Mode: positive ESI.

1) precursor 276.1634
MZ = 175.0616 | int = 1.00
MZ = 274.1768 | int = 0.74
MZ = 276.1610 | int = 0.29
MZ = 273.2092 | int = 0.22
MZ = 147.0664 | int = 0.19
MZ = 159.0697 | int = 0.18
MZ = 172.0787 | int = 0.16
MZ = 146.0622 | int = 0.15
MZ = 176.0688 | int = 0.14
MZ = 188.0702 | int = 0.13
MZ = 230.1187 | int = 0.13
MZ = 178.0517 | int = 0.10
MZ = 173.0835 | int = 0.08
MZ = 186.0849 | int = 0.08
Ion formula probably C16H22NO3+. This scan alone may not settle the call. (p = 0.76). Retention time: 244 s.
Possible structures (probability): 2-heptyl-1,3-dihydroxyquinolin-4-one, CCCCCCCc1c(O)c(=O)c2ccccc2n1O as [M+H]+, p=10% | 1-hydroxy-2-(7-hydroxyheptyl)quinolin-1-ium-4-ol, OCCCCCCCc1cc(O)c2ccccc2[n+]1O as [M+H]+, p=8% | 3-hydroxy-2-(7-hydroxyheptyl)-1H-quinolin-4-one, OCCCCCCCc1nc2ccccc2c(O)c1O as [M+H]+ (in silico), p=8% | none of these, p=74%
Peaks: 176.0688 C10H10NO2+ | 178.0517 C9H8NO3+ | 188.0702 C11H10NO2+ | 230.1187 C14H16NO2+ | 276.1610 C16H22NO3+ (precursor)

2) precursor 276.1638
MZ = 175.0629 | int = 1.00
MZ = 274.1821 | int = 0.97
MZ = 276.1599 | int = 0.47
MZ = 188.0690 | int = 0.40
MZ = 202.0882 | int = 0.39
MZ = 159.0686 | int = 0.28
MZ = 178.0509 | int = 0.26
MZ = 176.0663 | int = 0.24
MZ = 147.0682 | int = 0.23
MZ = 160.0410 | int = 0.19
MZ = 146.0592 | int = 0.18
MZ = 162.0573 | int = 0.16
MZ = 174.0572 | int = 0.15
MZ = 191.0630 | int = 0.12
Reads as calcium adduct ion (CaC15H26NO+). This scan alone may not settle the call. (p = 0.66). Retention time: 246 s.

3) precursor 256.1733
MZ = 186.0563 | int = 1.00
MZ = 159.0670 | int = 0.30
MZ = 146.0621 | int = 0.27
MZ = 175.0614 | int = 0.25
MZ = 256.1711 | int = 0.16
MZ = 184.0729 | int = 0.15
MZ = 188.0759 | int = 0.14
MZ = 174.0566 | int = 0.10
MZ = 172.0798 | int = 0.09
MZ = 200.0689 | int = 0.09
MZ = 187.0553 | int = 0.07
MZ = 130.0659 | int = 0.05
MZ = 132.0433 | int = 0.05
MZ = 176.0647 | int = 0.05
Reads as calcium adduct ion (CaC13H28O2+). (p = 0.89). Retention time: 246 s.

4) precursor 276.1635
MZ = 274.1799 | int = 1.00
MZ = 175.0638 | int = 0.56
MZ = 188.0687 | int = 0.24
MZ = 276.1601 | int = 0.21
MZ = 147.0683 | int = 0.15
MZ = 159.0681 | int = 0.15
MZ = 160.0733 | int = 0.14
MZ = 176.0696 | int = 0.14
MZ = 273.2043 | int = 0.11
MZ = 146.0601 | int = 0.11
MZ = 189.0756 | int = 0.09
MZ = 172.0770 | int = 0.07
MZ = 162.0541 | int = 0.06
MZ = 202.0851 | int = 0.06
Reads as calcium adduct ion (CaC15H26NO+). This scan alone may not settle the call. (p = 0.67). Retention time: 248 s.

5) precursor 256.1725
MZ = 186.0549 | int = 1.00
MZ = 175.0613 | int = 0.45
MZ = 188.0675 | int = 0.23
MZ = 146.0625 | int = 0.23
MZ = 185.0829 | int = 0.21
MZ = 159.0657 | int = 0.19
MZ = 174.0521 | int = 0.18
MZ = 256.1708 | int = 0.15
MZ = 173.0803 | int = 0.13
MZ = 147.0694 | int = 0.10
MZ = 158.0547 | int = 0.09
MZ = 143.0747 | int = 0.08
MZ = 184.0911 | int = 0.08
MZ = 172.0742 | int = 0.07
Ion formula probably C17H22NO+. Much of the strong signal is not assigned to this ion. Retention time: 248 s.

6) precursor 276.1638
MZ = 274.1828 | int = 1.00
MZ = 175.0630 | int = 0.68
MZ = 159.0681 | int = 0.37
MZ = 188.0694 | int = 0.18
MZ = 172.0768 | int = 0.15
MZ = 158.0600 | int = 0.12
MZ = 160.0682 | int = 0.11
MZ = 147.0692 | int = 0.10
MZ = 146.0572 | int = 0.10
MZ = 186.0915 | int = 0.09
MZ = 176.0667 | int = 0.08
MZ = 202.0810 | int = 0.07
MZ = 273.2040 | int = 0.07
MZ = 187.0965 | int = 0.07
Reads as calcium adduct ion (CaC15H26NO+). This scan alone may not settle the call. (p = 0.65). Retention time: 250 s.

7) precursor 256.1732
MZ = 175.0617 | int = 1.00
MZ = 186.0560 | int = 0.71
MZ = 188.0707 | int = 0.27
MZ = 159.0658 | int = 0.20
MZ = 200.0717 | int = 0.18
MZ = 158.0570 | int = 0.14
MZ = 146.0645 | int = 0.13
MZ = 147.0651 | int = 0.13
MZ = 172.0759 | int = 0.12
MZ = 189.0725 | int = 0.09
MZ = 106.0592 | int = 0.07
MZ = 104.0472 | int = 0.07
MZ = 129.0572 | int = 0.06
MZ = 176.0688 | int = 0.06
Ion formula probably C17H22NO+. Possibly formed in the source. Much of the strong signal is not assigned to this ion. Retention time: 250 s.

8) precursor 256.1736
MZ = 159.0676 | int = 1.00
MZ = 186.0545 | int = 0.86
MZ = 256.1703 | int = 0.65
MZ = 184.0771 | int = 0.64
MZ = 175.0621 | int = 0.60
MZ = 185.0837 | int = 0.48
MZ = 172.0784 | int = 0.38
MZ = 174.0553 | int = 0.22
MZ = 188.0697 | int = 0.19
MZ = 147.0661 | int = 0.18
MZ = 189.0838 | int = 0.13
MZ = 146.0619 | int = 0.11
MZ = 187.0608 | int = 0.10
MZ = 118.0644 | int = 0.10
Reads as calcium adduct ion (CaC13H28O2+). (p = 0.65). Retention time: 254 s.

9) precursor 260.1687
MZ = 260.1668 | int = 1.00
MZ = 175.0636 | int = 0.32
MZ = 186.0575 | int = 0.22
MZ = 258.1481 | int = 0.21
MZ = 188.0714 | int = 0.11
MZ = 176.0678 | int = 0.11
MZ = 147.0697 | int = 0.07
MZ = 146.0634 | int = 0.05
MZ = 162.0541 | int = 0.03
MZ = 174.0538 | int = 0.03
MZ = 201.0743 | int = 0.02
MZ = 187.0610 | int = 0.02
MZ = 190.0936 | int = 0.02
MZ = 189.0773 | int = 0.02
C16H22NO2+; most likely C16H21NO2 as [M+H]+. No structure assigned. Retention time: 262 s.

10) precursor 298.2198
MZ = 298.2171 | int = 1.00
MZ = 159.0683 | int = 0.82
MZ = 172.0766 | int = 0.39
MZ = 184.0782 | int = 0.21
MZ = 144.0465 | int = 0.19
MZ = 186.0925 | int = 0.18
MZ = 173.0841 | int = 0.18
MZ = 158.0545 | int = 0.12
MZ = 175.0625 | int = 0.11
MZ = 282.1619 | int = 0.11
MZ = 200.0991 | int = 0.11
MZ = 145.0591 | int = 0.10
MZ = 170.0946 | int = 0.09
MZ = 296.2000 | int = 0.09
C20H28NO+; most likely C20H27NO as [M+H]+. No structure assigned. This scan alone may not settle the call. (p = 0.73). Retention time: 265 s.
Peaks: 170.0946 C12H12N+ | 172.0766 C11H10NO+ | 186.0925 C12H12NO+ | 298.2171 C20H28NO+ (precursor)

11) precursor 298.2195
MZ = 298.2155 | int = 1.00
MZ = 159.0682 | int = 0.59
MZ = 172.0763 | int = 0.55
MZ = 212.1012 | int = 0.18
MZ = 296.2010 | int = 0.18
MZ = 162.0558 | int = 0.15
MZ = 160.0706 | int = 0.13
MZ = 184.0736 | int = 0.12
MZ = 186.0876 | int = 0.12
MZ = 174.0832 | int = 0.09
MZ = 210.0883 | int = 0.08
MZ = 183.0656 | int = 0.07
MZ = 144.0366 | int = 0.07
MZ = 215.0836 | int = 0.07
Ion formula probably C20H28NO+. This scan alone may not settle the call. (p = 0.74). Retention time: 267 s.
Peaks: 172.0763 C11H10NO+ | 184.0736 C12H10NO+ | 298.2155 C20H28NO+ (precursor)

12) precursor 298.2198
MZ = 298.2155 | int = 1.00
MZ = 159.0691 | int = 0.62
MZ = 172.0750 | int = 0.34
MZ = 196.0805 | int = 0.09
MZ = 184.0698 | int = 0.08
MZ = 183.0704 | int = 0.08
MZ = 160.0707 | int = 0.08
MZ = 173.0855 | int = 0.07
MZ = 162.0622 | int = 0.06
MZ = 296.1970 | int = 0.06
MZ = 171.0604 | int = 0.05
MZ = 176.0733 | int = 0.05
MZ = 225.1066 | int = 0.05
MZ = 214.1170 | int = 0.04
C20H28NO+; most likely C20H27NO as [M+H]+. No structure assigned. This scan alone may not settle the call. (p = 0.74). Retention time: 269 s.
Peaks: 172.0750 C11H10NO+ | 298.2155 C20H28NO+ (precursor)

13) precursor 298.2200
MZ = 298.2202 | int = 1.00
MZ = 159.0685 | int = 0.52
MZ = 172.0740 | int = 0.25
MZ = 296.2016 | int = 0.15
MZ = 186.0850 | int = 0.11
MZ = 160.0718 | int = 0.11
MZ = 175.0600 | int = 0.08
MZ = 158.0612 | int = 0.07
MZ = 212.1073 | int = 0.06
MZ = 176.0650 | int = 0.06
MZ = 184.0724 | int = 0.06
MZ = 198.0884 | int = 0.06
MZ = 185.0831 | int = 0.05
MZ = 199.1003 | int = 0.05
Tentatively CCCCCCCCC=CCc1cc(=O)c2ccccc2[nH]1 or a related isomer (C20H27NO, [M+H]+). Class: Quinolines and derivatives. (p = 0.64). Retention time: 271 s.
Possible structures for C20H27NO [M+H]+ (probability): CCCCCCCCC=CCc1cc(=O)c2ccccc2[nH]1, p=50% | 2-[(E)-dec-1-enyl]-1-methylquinolin-4-one, CCCCCCCCC=Cc1cc(=O)c2ccccc2n1C, p=6% | 2-octyl-1-prop-1-enylquinolin-4-one, CC=Cn1c(CCCCCCCC)cc(=O)c2ccccc21, p=4% | none of these, p=40%
Peaks: 158.0612 C10H8NO+ | 172.0740 C11H10NO+ | 212.1073 C14H14NO+

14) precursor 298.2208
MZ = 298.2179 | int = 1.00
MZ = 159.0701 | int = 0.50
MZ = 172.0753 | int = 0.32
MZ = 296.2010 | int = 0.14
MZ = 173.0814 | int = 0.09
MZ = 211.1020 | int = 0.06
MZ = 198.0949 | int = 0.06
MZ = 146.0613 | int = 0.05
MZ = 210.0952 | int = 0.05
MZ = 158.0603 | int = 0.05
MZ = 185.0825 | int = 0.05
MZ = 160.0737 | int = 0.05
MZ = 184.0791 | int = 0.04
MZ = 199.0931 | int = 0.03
Ion formula C20H28NO+; adduct and structure open. Retention time: 275 s.

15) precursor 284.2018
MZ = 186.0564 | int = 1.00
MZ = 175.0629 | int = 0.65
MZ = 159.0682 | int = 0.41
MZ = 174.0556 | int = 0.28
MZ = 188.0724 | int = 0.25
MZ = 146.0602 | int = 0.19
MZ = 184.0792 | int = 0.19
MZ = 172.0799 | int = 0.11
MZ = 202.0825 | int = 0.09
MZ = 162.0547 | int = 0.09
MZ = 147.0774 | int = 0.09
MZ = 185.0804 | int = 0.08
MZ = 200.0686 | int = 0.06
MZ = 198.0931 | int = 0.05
Ion formula probably C19H26NO+. This scan alone may not settle the call. Much of the strong signal is not assigned to this ion. Retention time: 275 s.

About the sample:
Sample origin: Pseudomonas aeruginosa
Acquired on: microTOF LC
Study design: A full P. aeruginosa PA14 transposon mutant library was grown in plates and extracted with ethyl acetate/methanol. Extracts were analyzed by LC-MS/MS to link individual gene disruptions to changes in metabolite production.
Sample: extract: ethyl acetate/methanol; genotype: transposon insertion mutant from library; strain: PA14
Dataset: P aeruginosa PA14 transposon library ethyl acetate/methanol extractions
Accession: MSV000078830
